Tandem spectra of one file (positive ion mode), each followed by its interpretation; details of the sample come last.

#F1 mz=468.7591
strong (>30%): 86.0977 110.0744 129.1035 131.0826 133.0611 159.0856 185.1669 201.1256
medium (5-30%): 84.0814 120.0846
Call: Small ions: 86.0977 C5H12N+, 84.0814 C5H10N+. Retention time: 3.5 min.

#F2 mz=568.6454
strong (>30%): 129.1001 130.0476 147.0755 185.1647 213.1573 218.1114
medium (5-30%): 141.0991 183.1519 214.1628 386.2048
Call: No annotation. Retention time: 3.5 min.

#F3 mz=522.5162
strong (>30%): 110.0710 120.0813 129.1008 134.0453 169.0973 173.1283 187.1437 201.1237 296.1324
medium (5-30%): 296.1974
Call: Small ions: 120.0813 C8H10N+. Retention time: 3.5 min.

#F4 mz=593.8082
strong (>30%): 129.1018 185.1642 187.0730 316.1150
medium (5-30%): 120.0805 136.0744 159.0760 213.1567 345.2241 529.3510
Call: Not annotated. Retention time: 3.6 min.

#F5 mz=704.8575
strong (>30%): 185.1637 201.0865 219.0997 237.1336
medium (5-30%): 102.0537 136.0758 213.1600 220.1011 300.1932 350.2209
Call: Small ions: 102.0537 C4H8NO2+. Retention time: 3.6 min.

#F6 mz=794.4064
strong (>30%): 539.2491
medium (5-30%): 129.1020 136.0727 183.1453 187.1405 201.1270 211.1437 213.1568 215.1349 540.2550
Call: Unassigned. Retention time: 3.6 min.

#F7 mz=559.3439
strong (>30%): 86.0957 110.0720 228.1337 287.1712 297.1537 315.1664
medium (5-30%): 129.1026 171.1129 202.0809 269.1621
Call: Likely formula C25H46N6O8 ([M+H]+, ion C25H47N6O8+). This scan alone may not settle the call. Confidence 0.88. Retention time: 3.6 min.
Annotated peaks: m/z 86.0957 C5H12N+; m/z 110.0720 C5H8N3+; m/z 129.1026 C6H13N2O+; m/z 171.1129 C8H15N2O2+; m/z 202.0809 C7H12N3O4+; m/z 228.1337 C10H18N3O3+; m/z 287.1712 C12H23N4O4+; m/z 315.1664 C13H23N4O5+

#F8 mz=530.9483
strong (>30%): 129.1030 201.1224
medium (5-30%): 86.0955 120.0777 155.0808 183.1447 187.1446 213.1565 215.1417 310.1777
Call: Small ions: 86.0955 C5H12N+. Retention time: 3.6 min.

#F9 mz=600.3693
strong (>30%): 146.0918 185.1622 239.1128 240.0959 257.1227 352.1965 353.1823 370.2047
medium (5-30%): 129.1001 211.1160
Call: Unassigned. Retention time: 3.7 min.

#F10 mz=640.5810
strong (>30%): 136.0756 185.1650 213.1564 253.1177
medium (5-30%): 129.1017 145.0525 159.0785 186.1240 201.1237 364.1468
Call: Not annotated. Retention time: 3.7 min.

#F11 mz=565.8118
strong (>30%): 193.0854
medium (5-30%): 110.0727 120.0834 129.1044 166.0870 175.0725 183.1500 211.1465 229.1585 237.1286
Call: Not annotated. Retention time: 3.8 min.

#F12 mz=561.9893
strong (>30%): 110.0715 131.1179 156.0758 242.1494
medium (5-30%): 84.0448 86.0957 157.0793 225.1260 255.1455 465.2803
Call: Small ions: 86.0957 C5H12N+, 84.0448 C4H6NO+. Retention time: 3.9 min.

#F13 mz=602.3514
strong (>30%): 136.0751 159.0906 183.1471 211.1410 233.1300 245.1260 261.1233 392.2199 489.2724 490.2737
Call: Best ion formula, uncertain: C31H48N5O7+. Confidence 0.54. Retention time: 3.9 min.
Annotated peaks: m/z 136.0751 C8H10NO+; m/z 159.0906 C10H11N2+; m/z 211.1410 C6H19N4O4+; m/z 261.1233 C14H17N2O3+; m/z 490.2737 C29H36N3O4+

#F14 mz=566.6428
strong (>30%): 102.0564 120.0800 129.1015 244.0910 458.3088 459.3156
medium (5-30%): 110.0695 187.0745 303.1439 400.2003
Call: Small ions: 102.0564 C4H8NO2+. Retention time: 4.0 min.

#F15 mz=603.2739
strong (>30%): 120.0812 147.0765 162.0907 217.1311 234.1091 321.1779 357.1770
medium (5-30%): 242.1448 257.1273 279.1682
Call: Best ion formula, uncertain: C28H39N6O9+. The call may need more than this one scan. Confidence 0.54. Retention time: 4.0 min.
Annotated peaks: m/z 120.0812 C8H10N+; m/z 147.0765 C5H11N2O3+; m/z 162.0907 C10H12NO+; m/z 234.1091 C8H16N3O5+; m/z 242.1448 C6H20N5O5+; m/z 257.1273 C15H17N2O2+

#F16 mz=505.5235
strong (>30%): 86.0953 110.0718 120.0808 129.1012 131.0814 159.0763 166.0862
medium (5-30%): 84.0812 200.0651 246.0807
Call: Small ions: 86.0953 C5H12N+, 84.0812 C5H10N+. Retention time: 4.0 min.

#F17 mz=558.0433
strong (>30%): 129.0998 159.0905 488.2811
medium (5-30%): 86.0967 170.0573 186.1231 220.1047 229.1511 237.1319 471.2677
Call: Small ions: 86.0967 C5H12N+. Retention time: 4.0 min.

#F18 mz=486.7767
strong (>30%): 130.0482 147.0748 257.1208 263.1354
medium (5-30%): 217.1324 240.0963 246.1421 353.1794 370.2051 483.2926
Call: Small ions: 147.0748 C5H11N2O3+. Retention time: 4.2 min.

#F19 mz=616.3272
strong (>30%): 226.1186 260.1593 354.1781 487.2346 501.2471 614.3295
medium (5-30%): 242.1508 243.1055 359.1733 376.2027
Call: No annotation. Retention time: 4.4 min.

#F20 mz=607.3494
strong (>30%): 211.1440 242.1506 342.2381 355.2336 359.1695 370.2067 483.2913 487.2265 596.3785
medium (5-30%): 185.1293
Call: Unknown. Retention time: 4.4 min.

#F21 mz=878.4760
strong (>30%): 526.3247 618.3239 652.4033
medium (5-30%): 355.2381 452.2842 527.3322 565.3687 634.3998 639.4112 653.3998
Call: Unknown. Retention time: 4.4 min.

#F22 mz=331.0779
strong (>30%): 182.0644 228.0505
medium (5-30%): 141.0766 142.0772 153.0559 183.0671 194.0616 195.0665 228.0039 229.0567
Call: Best ion formula, uncertain: C16H15N2O4S+. Confidence 0.64. Retention time: 4.9 min.
Annotated peaks: m/z 153.0559 C8H9O3+; m/z 195.0665 C10H11O4+

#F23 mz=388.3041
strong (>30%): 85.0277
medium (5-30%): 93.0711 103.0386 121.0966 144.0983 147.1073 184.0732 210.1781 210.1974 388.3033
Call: Best ion formula, uncertain: C21H42NO5+. This scan alone may not settle the call. Confidence 0.87. Retention time: 5.9 min.
Annotated peaks: m/z 85.0277 C4H5O2+; m/z 93.0711 C7H9+; m/z 103.0386 C4H7O3+; m/z 388.3033 precursor

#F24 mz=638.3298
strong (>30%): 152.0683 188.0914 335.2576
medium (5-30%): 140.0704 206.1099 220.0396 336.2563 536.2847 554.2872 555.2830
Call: [M+H]+ of C29H52NO12P; a weak lead is Hexosyl LPE 18:3, CCC=CCC=CCC=CCCCCCCCC(=O)OC(CO)COP(=O)(O)OCCNC1OC(CO)C(O)C(O)C1O or something close to it. Likely class: Glycerophospholipids. Confidence 0.54. Retention time: 5.9 min.
Annotated peaks: m/z 140.0704 C7H10NO2+; m/z 188.0914 C8H14NO4+; m/z 335.2576 C21H35O3+; m/z 554.2872 C28H45NO8P+ (CH8O4 lost)
Possible structures for C29H52NO12P [M+H]+ (probability): Hexosyl LPE 18:3, CCC=CCC=CCC=CCCCCCCCC(=O)OC(CO)COP(=O)(O)OCCNC1OC(CO)C(O)C(O)C1O 19%; CCC=CCC=CCC=CCCCCCCCC(=O)OCC(O)COP(=O)(O)OCCNCC1(O)OCC(O)C(O)C1O (in silico) 7%; CCC=CCC=CCC=CCCCCCCCC(=O)OC(CO)COP(=O)(O)OCCNCC1(O)OCC(O)C(O)C1O (in silico) 4%; none of these 70%

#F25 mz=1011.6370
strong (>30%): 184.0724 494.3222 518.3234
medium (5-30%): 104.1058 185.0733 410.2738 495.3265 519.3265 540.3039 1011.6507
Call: Tentatively the lipid LPC 17:2 (C25H48NO7P, [2M+H]+). This ion alone may not settle the call. Confidence 0.86. Retention time: 6.1 min.
Annotated peaks: m/z 104.1058 C5H14NO+; m/z 184.0724 C5H15NO4P+; m/z 1011.6507 precursor

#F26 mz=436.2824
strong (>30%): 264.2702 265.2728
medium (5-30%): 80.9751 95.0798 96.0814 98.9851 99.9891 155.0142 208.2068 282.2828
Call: Best ion formula, uncertain: C21H43NO6P+. Confidence 0.67. Retention time: 6.3 min.
Annotated peaks: m/z 80.9751 H2O3P+; m/z 96.0814 C6H10N+; m/z 98.9851 H4O4P+; m/z 208.2068 C14H26N+; m/z 264.2702 C18H34N+

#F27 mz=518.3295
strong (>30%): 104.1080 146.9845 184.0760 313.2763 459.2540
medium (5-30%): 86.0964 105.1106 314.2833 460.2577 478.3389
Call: Precursor loses C3H9N to 459.2540. Small ions: 104.1080 C5H14NO+, 86.0964 C5H12N+. Retention time: 6.7 min.

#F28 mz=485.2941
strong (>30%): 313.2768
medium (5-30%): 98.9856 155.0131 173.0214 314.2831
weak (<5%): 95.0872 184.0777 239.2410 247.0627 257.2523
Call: Best ion formula, uncertain: C24H47NaO6P+. This ion alone may not settle the call. Confidence 0.76. Retention time: 6.8 min.
Annotated peaks: m/z 313.2768 C19H37O3+

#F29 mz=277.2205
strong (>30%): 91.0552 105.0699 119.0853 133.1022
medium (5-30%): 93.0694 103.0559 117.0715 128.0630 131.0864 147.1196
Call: Candidate ion formulas, none certain: C15H33O2S+ (85% of fragment height). Retention time: 7.1 min.

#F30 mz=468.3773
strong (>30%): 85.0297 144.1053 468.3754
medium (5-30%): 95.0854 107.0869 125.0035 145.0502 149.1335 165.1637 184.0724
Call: Small ions: 149.1335 C11H17+, 107.0869 C8H11+, 85.0297 C4H5O2+. Retention time: 7.1 min.

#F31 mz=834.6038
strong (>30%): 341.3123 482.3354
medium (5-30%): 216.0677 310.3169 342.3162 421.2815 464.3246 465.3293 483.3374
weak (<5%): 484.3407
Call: Best ion formula, uncertain: C48H85NO8P+. Retention time: 7.3 min.

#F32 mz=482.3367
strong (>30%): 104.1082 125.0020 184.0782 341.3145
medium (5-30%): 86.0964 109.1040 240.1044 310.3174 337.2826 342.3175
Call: Precursor loses C2H8NO4P to 341.3145. Small ions: 104.1082 C5H14NO+, 86.0964 C5H12N+. Retention time: 7.4 min.

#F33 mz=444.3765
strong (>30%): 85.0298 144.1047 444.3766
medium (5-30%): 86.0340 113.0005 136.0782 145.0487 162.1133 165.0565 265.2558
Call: Small ions: 85.0298 C4H5O2+. Retention time: 7.5 min.

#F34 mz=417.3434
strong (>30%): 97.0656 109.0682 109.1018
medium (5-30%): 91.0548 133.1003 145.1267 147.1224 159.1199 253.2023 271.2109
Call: Small ions: 109.1018 C8H13+. Retention time: 7.5 min.

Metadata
Species: Mus musculus
MS platform: maXis
Run details: material: stomach; extract: methanol-water (7:3); health: healthy; treatment: vehicle gavage; method: C18 reverse phase, ESI positive, maXis Impact HD; background: antibiotic treated (ampicillin, vancomycin, neomycin, metronidazole)
Title: Antibiotic Mice All Tissue
MassIVE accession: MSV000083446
